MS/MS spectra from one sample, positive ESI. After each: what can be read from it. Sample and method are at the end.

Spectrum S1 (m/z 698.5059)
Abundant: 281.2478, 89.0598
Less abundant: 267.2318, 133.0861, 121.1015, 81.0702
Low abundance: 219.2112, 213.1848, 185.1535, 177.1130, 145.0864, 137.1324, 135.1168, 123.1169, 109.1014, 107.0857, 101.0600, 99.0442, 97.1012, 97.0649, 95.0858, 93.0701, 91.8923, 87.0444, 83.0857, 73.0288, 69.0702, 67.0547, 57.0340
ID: Tentative composition C35H72NO12+. Another ion of the same compound would help confirm this. Estimated probability 0.79. It comes off at 6.0 min.
Annotated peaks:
73.0288 C3H5O2+
81.0702 C6H9+
83.0857 C6H11+
87.0444 C4H7O2+
89.0598 C4H9O2+
95.0858 C7H11+
97.1012 C7H13+
99.0442 C5H7O2+
101.0600 C5H9O2+
109.1014 C8H13+
121.1015 C9H13+
133.0861 C6H13O3+
135.1168 C10H15+
145.0864 C7H13O3+
177.1130 C8H17O4+
219.2112 C16H27+
267.2318 C17H31O2+
281.2478 C18H33O2+

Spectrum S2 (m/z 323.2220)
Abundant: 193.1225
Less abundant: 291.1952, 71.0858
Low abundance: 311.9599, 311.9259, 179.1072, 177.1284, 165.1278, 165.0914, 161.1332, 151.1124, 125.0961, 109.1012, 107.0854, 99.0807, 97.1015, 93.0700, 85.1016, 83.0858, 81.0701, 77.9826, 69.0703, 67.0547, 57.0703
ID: C19H31O4+; most likely C19H30O4 as [M+H]+. No structure assigned. Estimated probability 0.87. It comes off at 6.0 min.
Annotated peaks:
69.0703 C5H9+
71.0858 C5H11+
81.0701 C6H9+
83.0858 C6H11+
99.0807 C6H11O+
165.0914 C10H13O2+ (loss of C9H18O2)
193.1225 C12H17O2+ (loss of C7H14O2)
291.1952 C18H27O3+ (loss of CH4O)

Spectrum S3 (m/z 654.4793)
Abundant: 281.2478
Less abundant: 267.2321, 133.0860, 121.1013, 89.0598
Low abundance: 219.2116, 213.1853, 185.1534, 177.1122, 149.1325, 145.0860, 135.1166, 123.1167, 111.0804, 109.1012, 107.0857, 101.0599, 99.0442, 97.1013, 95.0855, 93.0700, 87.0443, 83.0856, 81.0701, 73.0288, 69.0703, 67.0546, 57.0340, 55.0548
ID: Tentative composition C33H68NO11+. Another ion of the same compound would help confirm this. Estimated probability 0.80. It comes off at 6.0 min.
Annotated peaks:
67.0546 C5H7+
69.0703 C5H9+
73.0288 C3H5O2+
81.0701 C6H9+
89.0598 C4H9O2+
95.0855 C7H11+
99.0442 C5H7O2+
101.0599 C5H9O2+
121.1013 C9H13+
133.0860 C6H13O3+
135.1166 C10H15+
145.0860 C7H13O3+
219.2116 C16H27+
267.2321 C17H31O2+
281.2478 C18H33O2+

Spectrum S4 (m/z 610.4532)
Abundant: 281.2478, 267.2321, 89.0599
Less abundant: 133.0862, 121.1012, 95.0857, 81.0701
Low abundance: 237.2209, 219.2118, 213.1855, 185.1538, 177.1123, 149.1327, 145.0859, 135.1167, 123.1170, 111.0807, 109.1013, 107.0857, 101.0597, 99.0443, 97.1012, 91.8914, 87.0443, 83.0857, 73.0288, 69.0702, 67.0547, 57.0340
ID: Tentative composition C31H64NO10+. Another ion of the same compound would help confirm this. Estimated probability 0.79. It comes off at 6.0 min.
Annotated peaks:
67.0547 C5H7+
73.0288 C3H5O2+
81.0701 C6H9+
83.0857 C6H11+
89.0599 C4H9O2+
95.0857 C7H11+
101.0597 C5H9O2+
109.1013 C8H13+
121.1012 C9H13+
123.1170 C9H15+
133.0862 C6H13O3+
135.1167 C10H15+
145.0859 C7H13O3+
149.1327 C11H17+
219.2118 C16H27+
267.2321 C17H31O2+
281.2478 C18H33O2+

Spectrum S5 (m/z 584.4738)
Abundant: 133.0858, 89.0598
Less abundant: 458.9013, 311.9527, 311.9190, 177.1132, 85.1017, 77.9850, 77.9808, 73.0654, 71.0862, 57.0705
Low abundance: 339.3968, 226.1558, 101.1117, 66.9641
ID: [M+NH4]+ of C30H62O9; a weak lead is CCCCCCCCCCCCCCOCCOCCOCCOCCOCCOCCOCCOCCO or something close to it. Class: Organooxygen compounds. Estimated probability 0.58. It comes off at 6.0 min.
Annotated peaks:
57.0705 C4H9+
71.0862 C5H11+
73.0654 C4H9O+
85.1017 C6H13+
89.0598 C4H9O2+
133.0858 C6H13O3+
177.1132 C8H17O4+
Candidates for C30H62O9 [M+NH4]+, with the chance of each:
CCCCCCCCCCCCCCOCCOCCOCCOCCOCCOCCOCCOCCO, p=58%
something else, p=42%

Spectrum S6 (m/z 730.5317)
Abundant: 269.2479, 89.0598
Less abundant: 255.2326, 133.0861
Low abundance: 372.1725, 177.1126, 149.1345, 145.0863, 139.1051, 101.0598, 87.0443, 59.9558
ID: [M+NH4]+ of C36H72O13; a weak lead is CCCCCCCCCCCCCC(=O)OCCOCCOCCOCCOCCOCCOCCOCCOCCOCCOCCO or something close to it. Class: Fatty Acyls. This scan alone may not settle the call. Estimated probability 0.68. It comes off at 6.0 min.
Annotated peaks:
89.0598 C4H9O2+
101.0598 C5H9O2+
133.0861 C6H13O3+
145.0863 C7H13O3+
177.1126 C8H17O4+
255.2326 C16H31O2+
269.2479 C17H33O2+
Candidates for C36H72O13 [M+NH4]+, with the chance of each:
CCCCCCCCCCCCCC(=O)OCCOCCOCCOCCOCCOCCOCCOCCOCCOCCOCCO, p=68%
something else, p=32%

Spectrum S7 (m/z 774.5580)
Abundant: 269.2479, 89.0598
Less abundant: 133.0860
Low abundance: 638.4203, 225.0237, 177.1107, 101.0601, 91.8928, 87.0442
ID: [M+NH4]+ of C38H76O14; a weak lead is CCCCCCCCCCCCCC(=O)OCCOCCOCCOCCOCCOCCOCCOCCOCCOCCOCCOCCO or something close to it. This scan alone may not settle the call. Estimated probability 0.64. It comes off at 6.0 min.
Annotated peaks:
87.0442 C4H7O2+
89.0598 C4H9O2+
101.0601 C5H9O2+
133.0860 C6H13O3+
269.2479 C17H33O2+
Candidates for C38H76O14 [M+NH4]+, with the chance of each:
CCCCCCCCCCCCCC(=O)OCCOCCOCCOCCOCCOCCOCCOCCOCCOCCOCCOCCO, p=64%
something else, p=36%

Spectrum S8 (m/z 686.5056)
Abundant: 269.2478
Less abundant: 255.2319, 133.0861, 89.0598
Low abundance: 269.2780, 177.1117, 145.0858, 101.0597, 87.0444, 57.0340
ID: [M+NH4]+ of C34H68O12; a weak lead is CCCCCCCCCCCCCC(=O)OCCOCCOCCOCCOCCOCCOCCOCCOCCOCCO or something close to it. Class: Fatty Acyls. This scan alone may not settle the call. Estimated probability 0.53. It comes off at 6.0 min.
Annotated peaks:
89.0598 C4H9O2+
133.0861 C6H13O3+
145.0858 C7H13O3+
255.2319 C16H31O2+
269.2478 C17H33O2+
Candidates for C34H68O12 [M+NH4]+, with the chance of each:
CCCCCCCCCCCCCC(=O)OCCOCCOCCOCCOCCOCCOCCOCCOCCOCCO, p=53%
something else, p=47%

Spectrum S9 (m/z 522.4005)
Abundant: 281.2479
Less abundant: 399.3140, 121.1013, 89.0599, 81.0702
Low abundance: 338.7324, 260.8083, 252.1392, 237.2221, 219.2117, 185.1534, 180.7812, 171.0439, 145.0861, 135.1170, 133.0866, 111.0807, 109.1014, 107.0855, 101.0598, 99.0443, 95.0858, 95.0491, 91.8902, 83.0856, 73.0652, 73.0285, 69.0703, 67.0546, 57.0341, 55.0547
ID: Candidate ion formulas, none certain: C27H56NO8+ (86% of fragment height). Top candidate: [M+NH4]+ of C27H52O8. Assuming C27H56NO8+: peaks explained: 281.2479 C18H33O2+, 219.2117 C16H27+, 185.1534 C11H21O2+, 145.0861 C7H13O3+, 135.1170 C10H15+, 121.1013 C9H13+, 111.0807 C7H11O+, 101.0598 C5H9O2+, 99.0443 C5H7O2+, 95.0858 C7H11+, 81.0702 C6H9+, 73.0652 C4H9O+, 67.0546 C5H7+, 57.0341 C3H5O+. It comes off at 6.1 min.

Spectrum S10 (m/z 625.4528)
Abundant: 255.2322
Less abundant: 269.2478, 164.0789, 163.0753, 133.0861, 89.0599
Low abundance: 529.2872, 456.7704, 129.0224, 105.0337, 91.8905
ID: Tentative composition C32H65O11+. Estimated probability 0.68. It comes off at 6.1 min.
Annotated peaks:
89.0599 C4H9O2+
105.0337 C7H5O+
133.0861 C6H13O3+
163.0753 C10H11O2+
255.2322 C16H31O2+
269.2478 C17H33O2+
Candidates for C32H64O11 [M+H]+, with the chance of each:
CCCCCCCCCCCCCC(=O)OCCOCCOCCOCCOCCOCCOCCOCCOCCO, p=27%
something else, p=73%

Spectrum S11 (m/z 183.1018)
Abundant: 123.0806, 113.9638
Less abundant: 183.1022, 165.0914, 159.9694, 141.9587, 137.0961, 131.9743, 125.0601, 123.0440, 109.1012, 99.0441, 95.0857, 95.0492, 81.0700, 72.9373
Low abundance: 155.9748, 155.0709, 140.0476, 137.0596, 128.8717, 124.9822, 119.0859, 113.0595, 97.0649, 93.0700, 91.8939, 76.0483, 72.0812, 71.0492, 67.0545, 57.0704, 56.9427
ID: C10H15O3+; most likely C10H14O3 as [M+H]+. No structure assigned. Estimated probability 0.81. It comes off at 6.1 min.
Annotated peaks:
57.0704 C4H9+ (loss of C6H6O3)
67.0545 C5H7+ (loss of C5H8O3)
71.0492 C4H7O+ (loss of C6H8O2)
81.0700 C6H9+ (loss of C4H6O3)
93.0700 C7H9+ (loss of C3H6O3)
95.0492 C6H7O+ (loss of C4H8O2)
95.0857 C7H11+ (loss of C3H4O3)
97.0649 C6H9O+ (loss of C4H6O2)
99.0441 C5H7O2+ (loss of C5H8O)
109.1012 C8H13+ (loss of C2H2O3)
113.0595 C6H9O2+ (loss of C4H6O)
119.0859 C9H11+ (loss of CH2O2 + H2O)
123.0440 C7H7O2+ (loss of C3H8O)
123.0806 C8H11O+ (loss of C2H4O2)
125.0601 C7H9O2+ (loss of C3H6O)
137.0596 C8H9O2+ (loss of C2H6O)
137.0961 C9H13O+ (loss of CH2O2)
155.0709 C8H11O3+ (loss of C2H4)
165.0914 C10H13O2+ (loss of H2O)
183.1022 C10H15O3+ precursor

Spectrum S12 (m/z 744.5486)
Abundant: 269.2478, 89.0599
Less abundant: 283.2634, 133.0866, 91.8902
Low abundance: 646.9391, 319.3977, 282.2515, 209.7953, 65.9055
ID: C37H78NO13+; most likely C37H74O13 as [M+NH4]+. No structure assigned. Estimated probability 0.85. It comes off at 6.3 min.
Annotated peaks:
89.0599 C4H9O2+
133.0866 C6H13O3+
269.2478 C17H33O2+
283.2634 C18H35O2+
Candidates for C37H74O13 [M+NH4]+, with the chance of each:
CCCCCCCCCCCCCCC(=O)OCCOCCOCCOCCOCCOCCOCCOCCOCCOCCOCCO (in silico), p=19%
something else, p=81%

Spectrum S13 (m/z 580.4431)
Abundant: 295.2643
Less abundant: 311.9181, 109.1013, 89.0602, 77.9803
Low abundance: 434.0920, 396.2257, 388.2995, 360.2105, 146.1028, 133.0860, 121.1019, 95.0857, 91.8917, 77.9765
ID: C30H62NO9+; most likely C30H58O9 as [M+NH4]+. No structure assigned. This scan alone may not settle the call. Estimated probability 0.78. It comes off at 6.3 min.
Annotated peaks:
89.0602 C4H9O2+
95.0857 C7H11+
109.1013 C8H13+
121.1019 C9H13+
133.0860 C6H13O3+
295.2643 C19H35O2+
Candidates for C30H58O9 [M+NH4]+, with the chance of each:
CCCCCCC=CCCCCCCCC(=O)OCCOCCOCCOCCOCCOCCOCCO (in silico), p=14%
something else, p=86%

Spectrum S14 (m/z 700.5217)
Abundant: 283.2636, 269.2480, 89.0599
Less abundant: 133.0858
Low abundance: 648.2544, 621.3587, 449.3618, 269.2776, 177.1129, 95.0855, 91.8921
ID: C35H74NO12+; most likely C35H70O12 as [M+NH4]+. No structure assigned. Class: Fatty Acyls. Estimated probability 0.89. It comes off at 6.3 min.
Annotated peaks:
89.0599 C4H9O2+
133.0858 C6H13O3+
269.2480 C17H33O2+
283.2636 C18H35O2+
Candidates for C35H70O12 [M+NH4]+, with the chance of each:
CCCCCCCCCCCCCCC(=O)OCCOCCOCCOCCOCCOCCOCCOCCOCCOCCO (in silico), p=16%
CC(C)CCCCCCCCCCCC(=O)OCCOCCOCCOCCOCCOCCOCCOCCOCCOCCO (in silico), p=3%
something else, p=81%

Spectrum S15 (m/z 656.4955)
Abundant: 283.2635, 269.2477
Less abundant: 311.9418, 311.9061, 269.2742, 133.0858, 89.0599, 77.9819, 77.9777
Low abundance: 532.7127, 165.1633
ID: C33H70NO11+; most likely C33H66O11 as [M+NH4]+. No structure assigned. Estimated probability 0.85. It comes off at 6.3 min.
Annotated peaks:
89.0599 C4H9O2+
133.0858 C6H13O3+
165.1633 C12H21+
269.2477 C17H33O2+
283.2635 C18H35O2+
Candidates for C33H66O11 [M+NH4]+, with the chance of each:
CCCCCCCCCCCCCCC(=O)OCCOCCOCCOCCOCCOCCOCCOCCOCCO (in silico), p=16%
CC(C)CCCCCCCCCCCC(=O)OCCOCCOCCOCCOCCOCCOCCOCCOCCO (in silico), p=3%
something else, p=81%

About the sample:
Source: Homo sapiens
MS platform: Q Exactive
Material: skin swab
Project: Pharm vs Control Skin study
Tags: Skin, Metabolomics, Drugs
